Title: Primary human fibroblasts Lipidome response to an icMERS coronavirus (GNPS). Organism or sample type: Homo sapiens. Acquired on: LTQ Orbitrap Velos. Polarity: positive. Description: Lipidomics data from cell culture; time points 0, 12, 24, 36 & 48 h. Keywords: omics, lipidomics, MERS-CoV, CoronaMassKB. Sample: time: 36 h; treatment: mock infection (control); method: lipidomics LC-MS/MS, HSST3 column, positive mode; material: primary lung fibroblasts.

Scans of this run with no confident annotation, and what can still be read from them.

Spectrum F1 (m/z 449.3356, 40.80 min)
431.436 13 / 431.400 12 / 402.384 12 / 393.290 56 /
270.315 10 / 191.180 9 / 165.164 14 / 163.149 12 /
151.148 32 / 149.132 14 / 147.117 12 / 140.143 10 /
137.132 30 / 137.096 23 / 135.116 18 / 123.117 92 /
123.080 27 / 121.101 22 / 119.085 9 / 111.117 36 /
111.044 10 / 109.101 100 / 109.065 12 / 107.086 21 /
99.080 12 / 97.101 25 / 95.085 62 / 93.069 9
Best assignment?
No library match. Formula candidates: C26H45N2O4+, score 0.64. The first would be C26H44N2O4 as [M+H]+. Assuming C26H45N2O4+: main product ions: 270.315 C18H40N+, 191.180 C14H23+, 165.164 C12H21+, 163.149 C12H19+, 151.148 C11H19+, 149.132 C11H17+, 147.117 C11H15+, 140.143 C9H18N+, 137.132 C10H17+, 137.096 C9H13O+, 135.116 C10H15+, 123.117 C9H15+, 123.080 C8H11O+, 121.101 C9H13+, 119.085 C9H11+, 111.117 C8H15+, 111.044 C6H7O2+, 109.101 C8H13+, 109.065 C7H9O+, 107.086 C8H11+, 99.080 C6H11O+, 97.101 C7H13+, 95.085 C7H11+, 93.069 C7H9+.

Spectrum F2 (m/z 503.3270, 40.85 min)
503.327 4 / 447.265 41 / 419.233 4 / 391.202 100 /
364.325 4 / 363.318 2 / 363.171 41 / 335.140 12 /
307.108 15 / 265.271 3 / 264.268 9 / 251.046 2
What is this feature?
Tentatively bis(2,4-ditert-butylphenyl) ethyl phosphate, CCOP(=O)(Oc1ccc(C(C)(C)C)cc1C(C)(C)C)Oc1ccc(C(C)(C)C)cc1C(C)(C)C or a related isomer (C30H47O4P, [M+H]+).
Peak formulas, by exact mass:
503.327 C30H48O4P+ (precursor)
447.265 C26H40O4P+ (loss of C4H8)
419.233 C24H36O4P+ (loss of C6H12)
391.202 C22H32O4P+
363.171 C20H28O4P+
335.140 C18H24O4P+
307.108 C16H20O4P+
Structure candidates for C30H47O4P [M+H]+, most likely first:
0.47 bis(2,4-ditert-butylphenyl) ethyl phosphate, CCOP(=O)(Oc1ccc(C(C)(C)C)cc1C(C)(C)C)Oc1ccc(C(C)(C)C)cc1C(C)(C)C
0.53 not listed

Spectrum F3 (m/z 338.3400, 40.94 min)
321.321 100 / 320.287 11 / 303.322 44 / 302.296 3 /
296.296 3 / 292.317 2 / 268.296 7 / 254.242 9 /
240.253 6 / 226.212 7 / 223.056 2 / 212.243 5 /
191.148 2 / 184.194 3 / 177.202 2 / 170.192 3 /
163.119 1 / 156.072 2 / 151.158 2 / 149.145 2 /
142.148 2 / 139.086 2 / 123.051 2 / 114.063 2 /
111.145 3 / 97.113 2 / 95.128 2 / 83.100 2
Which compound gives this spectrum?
Ion formula C22H44NO+; adduct and structure open. A better scan would help confirm this. Much of the strong signal is not assigned to this ion.

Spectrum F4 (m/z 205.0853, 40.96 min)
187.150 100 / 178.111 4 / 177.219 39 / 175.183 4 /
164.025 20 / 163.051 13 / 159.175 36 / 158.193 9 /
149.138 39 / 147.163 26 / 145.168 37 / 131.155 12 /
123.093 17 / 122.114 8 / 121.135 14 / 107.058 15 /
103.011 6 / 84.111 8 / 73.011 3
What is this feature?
Tentative composition C12H13O3+. A better scan would help confirm this. Much of the strong signal is not assigned to this ion.

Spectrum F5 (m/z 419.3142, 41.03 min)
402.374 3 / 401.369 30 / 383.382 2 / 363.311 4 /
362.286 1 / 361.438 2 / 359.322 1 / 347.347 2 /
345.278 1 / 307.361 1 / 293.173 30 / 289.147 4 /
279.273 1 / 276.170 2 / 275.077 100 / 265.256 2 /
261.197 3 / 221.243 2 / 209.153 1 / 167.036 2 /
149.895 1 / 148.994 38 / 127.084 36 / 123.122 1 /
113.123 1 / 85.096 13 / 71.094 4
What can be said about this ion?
Ion formula C26H43O4+; adduct and structure open. A better scan would help confirm this. Much of the strong signal is not assigned to this ion.

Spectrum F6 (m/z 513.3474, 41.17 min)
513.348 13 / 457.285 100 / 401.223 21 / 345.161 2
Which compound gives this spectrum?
Tentative composition C32H50O3P+.
Peak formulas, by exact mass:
513.348 C32H50O3P+ (precursor)
457.285 C28H42O3P+ (loss of C4H8)
401.223 C24H34O3P+
Structure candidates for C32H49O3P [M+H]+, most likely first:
0.12 CC(C)COp1oc2c(C(C)(C)C)cc(C(C)(C)C)cc2c2cc(C(C)(C)C)cc(C(C)(C)C)c2o1
0.08 CCCCOp1oc2c(C(C)(C)C)cc(C(C)(C)C)cc2c2cc(C(C)(C)C)cc(C(C)(C)C)c2o1 (in silico)
0.04 CC(C)COp1oc2c(CC(C)C)cc(CC(C)C)cc2c2cc(CC(C)C)cc(CC(C)C)c2o1
0.76 not listed

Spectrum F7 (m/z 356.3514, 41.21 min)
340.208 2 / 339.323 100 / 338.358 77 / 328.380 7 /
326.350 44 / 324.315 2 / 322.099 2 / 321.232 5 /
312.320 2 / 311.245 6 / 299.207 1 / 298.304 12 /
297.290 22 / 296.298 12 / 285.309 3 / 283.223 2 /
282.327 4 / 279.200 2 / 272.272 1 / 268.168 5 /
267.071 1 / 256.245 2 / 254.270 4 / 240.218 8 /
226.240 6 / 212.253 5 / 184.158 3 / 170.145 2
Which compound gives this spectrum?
Ion formula C22H46NO2+; adduct and structure open.

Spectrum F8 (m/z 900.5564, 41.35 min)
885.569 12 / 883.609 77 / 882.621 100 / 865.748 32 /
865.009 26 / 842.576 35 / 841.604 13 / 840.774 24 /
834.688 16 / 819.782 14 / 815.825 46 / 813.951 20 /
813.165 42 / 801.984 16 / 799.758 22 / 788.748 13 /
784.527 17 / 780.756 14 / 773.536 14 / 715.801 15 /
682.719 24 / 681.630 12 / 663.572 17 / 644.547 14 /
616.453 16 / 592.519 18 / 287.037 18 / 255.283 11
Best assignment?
Tentative composition C47H83NO13P+. Much of the strong signal is not assigned to this ion.

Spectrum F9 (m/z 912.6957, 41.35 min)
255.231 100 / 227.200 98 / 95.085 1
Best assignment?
Likely formula C48H94O14 ([M+NH4]+, ion C48H98NO14+). A better scan would help confirm this.
Peak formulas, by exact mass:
255.231 C16H31O2+
227.200 C14H27O2+
Structure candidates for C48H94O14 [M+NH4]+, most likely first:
0.19 CCCCCCCCCCCCCC(=O)OCCOCCOCCOCCOCCOCCOCCOCCOCCOCCOCCOC(=O)CCCCCCCCCCC (in silico)
0.81 not listed

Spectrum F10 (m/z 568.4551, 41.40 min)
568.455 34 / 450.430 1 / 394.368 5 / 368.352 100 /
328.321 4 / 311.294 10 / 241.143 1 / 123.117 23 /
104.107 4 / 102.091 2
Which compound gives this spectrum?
Likely formula C33H61NO6 ([M+H]+, ion C33H62NO6+).
Peak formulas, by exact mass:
568.455 C33H62NO6+ (precursor)
394.368 C25H48NO2+
368.352 C23H46NO2+
328.321 C20H42NO2+
311.294 C20H39O2+
123.117 C9H15+
Structure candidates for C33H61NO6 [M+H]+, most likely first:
0.21 CCCCCCCCCCCCCCCCCC(=O)OCCN1C(C)(C)CC(OC(=O)CCC(=O)O)CC1(C)C (in silico)
0.79 not listed

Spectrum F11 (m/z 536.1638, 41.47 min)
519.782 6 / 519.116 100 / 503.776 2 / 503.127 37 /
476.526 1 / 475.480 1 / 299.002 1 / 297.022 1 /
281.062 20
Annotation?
Reads as siloxane background ion. A better scan would help confirm this.

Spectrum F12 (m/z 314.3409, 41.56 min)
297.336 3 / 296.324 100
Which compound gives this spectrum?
Tentative composition C20H44NO+. A better scan would help confirm this.

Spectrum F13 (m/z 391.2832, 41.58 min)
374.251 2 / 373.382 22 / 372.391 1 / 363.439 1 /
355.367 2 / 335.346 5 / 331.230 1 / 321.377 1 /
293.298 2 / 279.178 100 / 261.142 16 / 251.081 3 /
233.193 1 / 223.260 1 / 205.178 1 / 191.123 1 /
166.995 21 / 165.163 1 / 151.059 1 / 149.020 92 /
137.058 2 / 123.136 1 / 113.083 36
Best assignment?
Tentative composition C24H39O4+. Much of the strong signal is not assigned to this ion.

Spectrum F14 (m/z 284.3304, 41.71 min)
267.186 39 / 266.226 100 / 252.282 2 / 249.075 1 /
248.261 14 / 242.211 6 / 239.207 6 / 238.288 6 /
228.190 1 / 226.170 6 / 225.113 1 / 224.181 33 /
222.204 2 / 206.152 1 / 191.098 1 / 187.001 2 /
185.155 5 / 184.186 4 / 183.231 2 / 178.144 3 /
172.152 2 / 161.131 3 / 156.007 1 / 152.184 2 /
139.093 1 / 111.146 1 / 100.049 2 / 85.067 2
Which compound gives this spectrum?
Tentative composition C19H42N+. Much of the strong signal is not assigned to this ion.

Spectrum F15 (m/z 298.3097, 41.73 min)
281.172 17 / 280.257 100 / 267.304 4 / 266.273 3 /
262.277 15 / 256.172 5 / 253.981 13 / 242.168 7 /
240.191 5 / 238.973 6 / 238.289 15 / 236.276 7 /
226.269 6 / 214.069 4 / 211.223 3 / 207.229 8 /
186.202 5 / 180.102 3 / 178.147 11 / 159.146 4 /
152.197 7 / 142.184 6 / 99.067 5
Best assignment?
Tentative composition C19H40NO+.
